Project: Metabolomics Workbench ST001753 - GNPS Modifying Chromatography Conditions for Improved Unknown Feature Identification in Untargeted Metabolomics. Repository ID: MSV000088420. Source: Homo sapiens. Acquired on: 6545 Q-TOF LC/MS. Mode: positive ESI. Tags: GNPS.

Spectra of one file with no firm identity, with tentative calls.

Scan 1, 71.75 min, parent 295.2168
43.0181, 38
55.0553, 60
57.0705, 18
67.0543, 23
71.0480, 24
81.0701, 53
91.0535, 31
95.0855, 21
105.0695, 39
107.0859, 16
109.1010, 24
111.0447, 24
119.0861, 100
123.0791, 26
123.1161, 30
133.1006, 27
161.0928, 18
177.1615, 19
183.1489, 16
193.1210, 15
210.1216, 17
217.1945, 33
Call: By mass alone: 133.1006 C10H13+, 123.1161 C9H15+, 119.0861 C9H11+, 109.1010 C8H13+, 107.0859 C8H11+, 105.0695 C8H9+, 95.0855 C7H11+, 91.0535 C7H7+, 81.0701 C6H9+, 67.0543 C5H7+, 57.0705 C4H9+, 43.0181 C2H3O+. Possible markers: 91.0535 (benzyl or tropylium). No formula scored well. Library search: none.

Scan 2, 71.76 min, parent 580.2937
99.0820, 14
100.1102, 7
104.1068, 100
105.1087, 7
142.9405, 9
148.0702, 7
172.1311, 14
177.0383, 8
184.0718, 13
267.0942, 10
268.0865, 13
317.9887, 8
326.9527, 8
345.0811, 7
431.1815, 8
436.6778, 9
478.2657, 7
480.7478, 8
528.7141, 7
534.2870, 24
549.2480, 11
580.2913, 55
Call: Mass differences fit CH2O2 to 534.2870. By mass alone: 104.1068 C5H14NO+. Possible markers: 104.1068 (choline). No formula scored well. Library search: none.

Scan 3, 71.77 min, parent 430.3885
46.0665, 3
57.0699, 4
311.2934, 100 [C20H39O2+ (C5H13NO2 lost)]
312.2963, 4
430.3863, 31 [C25H52NO4+ (precursor)]
Call: Tentatively bis(2-hydroxyethyl)-methyl-(2-octadecanoyloxyethyl)azanium, CCCCCCCCCCCCCCCCCC(=O)OCC[N+](C)(CCO)CCO or a related isomer (C25H52NO4, [M]+). A better scan would help confirm this.
Structure candidates, most likely first: bis(2-hydroxyethyl)-methyl-(2-octadecanoyloxyethyl)azanium, CCCCCCCCCCCCCCCCCC(=O)OCC[N+](C)(CCO)CCO as [M]+: 0.56; 2-(2-prop-2-enoxyethoxy)ethyl octadecanoate, C=CCOCCOCCOC(=O)CCCCCCCCCCCCCCCCC as [M+NH4]+: 0.03; 2-[2-[2-(methylamino)ethoxy]ethoxy]ethyl octadecanoate, CCCCCCCCCCCCCCCCCC(=O)OCCOCCOCCNC as [M+H]+: 0.03; other: 0.38

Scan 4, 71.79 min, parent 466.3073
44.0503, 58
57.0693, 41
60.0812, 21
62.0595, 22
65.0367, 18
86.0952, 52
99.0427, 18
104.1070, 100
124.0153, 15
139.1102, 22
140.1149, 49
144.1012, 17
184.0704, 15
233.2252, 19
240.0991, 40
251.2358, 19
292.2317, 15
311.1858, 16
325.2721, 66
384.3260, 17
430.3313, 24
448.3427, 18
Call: Mass differences fit HCl to 430.3313. By mass alone: 104.1070 C5H14NO+, 62.0595 C2H8NO+, 60.0812 C3H10N+, 57.0693 C4H9+, 44.0503 C2H6N+. Possible markers: 104.1070 (choline). No formula scored well. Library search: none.

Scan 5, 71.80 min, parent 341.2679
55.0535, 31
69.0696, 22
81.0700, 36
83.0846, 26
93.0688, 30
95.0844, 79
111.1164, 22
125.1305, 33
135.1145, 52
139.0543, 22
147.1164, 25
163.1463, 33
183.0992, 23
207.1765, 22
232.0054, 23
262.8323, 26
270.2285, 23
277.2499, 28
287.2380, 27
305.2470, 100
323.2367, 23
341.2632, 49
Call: Ion formula probably C20H37O4+.

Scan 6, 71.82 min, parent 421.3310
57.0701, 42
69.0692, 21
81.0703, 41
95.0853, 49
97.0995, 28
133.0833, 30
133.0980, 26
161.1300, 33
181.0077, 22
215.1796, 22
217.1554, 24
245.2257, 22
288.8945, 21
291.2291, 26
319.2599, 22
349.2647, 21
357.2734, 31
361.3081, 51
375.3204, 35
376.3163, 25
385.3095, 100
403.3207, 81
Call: Composition C26H45O4+; not identified further.

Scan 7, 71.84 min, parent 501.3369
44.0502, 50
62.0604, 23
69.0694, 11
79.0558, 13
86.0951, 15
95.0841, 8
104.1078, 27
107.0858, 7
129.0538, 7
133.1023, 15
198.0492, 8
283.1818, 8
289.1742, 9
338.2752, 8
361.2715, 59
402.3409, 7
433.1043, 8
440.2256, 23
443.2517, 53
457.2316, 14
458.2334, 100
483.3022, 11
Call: By mass alone: 107.0858 C8H11+, 69.0694 C5H9+, 62.0604 C2H8NO+, 44.0502 C2H6N+. No formula scored well. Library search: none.

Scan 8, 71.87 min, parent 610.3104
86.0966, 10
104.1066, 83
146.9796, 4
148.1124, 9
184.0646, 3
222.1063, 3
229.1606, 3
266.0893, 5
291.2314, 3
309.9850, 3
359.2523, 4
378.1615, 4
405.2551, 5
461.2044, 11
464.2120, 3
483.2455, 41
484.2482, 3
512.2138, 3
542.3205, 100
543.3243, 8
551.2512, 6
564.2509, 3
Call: By mass alone: 148.1124 C10H14N+, 104.1066 C5H14NO+, 86.0966 C5H12N+. Possible markers: 104.1066 (choline). No formula scored well. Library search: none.

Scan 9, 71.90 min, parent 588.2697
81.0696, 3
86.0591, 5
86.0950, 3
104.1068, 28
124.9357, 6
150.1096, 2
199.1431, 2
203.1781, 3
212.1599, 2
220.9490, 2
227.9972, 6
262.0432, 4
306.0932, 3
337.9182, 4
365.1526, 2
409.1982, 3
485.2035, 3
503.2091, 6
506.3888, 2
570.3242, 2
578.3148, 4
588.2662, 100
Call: By mass alone: 104.1068 C5H14NO+, 81.0696 C6H9+. Possible markers: 104.1068 (choline). No formula scored well. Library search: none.

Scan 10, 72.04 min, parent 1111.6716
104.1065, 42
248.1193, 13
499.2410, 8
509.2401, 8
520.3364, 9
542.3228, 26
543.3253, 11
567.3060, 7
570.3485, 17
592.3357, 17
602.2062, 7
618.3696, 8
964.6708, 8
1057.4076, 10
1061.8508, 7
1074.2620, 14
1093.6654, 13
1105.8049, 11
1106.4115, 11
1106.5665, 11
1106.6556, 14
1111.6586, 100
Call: Mass differences fit H2O to 1093.6654. By mass alone: 104.1065 C5H14NO+. Possible markers: 104.1065 (choline). No formula scored well. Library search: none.

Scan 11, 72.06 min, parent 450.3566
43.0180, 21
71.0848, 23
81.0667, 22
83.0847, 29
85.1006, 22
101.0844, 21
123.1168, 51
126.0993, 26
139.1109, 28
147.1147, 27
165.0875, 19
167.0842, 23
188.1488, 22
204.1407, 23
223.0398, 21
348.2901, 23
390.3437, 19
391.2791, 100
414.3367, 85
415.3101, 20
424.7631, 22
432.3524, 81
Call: Ion formula probably C27H48NO4+.

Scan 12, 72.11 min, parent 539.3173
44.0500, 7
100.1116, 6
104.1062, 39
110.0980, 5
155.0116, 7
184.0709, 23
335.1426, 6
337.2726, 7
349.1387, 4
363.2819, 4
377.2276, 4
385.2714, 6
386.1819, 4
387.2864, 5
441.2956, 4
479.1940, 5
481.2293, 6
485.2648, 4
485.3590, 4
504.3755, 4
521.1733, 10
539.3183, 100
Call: By mass alone: 104.1062 C5H14NO+, 100.1116 C6H14N+, 44.0500 C2H6N+. Possible markers: 104.1062 (choline). No formula scored well. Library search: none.

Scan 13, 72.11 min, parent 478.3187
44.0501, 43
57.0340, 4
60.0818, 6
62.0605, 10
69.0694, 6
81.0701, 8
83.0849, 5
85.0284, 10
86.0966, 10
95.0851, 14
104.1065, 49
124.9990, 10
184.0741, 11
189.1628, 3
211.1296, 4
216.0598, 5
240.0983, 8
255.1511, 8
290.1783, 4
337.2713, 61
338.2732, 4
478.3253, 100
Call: By mass alone: 104.1065 C5H14NO+, 95.0851 C7H11+, 86.0966 C5H12N+, 85.0284 C4H5O2+, 83.0849 C6H11+, 81.0701 C6H9+, 69.0694 C5H9+, 62.0605 C2H8NO+, 57.0340 C3H5O+, 44.0501 C2H6N+. Possible markers: 104.1065 (choline), 85.0284 (the acylcarnitine marker). No formula scored well. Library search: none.

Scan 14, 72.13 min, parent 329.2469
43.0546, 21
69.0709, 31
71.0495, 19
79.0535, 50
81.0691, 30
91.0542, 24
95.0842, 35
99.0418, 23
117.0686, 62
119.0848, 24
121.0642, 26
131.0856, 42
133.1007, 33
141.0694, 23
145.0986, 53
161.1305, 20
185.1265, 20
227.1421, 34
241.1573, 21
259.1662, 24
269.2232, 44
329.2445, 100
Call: By mass alone: 141.0694 C11H9+, 133.1007 C10H13+, 131.0856 C10H11+, 119.0848 C9H11+, 91.0542 C7H7+, 81.0691 C6H9+, 79.0535 C6H7+, 71.0495 C4H7O+, 43.0546 C3H7+. Possible markers: 91.0542 (benzyl or tropylium). No formula scored well. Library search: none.

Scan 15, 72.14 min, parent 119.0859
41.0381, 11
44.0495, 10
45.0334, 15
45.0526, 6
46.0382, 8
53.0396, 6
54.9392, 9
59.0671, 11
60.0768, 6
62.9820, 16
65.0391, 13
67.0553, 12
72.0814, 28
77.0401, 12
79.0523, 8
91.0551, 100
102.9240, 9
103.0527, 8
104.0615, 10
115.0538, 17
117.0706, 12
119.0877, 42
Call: Ion formula probably C9H11+. A better scan would help confirm this.
